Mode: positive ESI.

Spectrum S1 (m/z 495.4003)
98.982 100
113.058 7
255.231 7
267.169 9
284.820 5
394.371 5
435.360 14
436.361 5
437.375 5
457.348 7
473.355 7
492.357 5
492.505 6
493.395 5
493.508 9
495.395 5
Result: Tentative composition C26H57NO5P+. The selected precursor is its M+1 isotope peak. Elutes at 9.0 min.

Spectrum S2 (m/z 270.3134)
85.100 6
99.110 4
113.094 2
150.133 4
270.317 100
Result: Tentative composition C18H40N+. Elutes at 9.0 min.

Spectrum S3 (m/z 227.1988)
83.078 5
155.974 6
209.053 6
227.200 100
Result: The ion is C14H27O2+. This scan alone may not settle the call. Elutes at 9.0 min.

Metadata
Species: Homo sapiens
MS platform: maXis impact HD
Extract: 90% ethanol-water
Material: stool (fecal swab)
Method: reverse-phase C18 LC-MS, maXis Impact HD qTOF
Data set: American Gut Phase 1 - Metabolomics
Keywords: human, stool, fecal, metabolome
Accession: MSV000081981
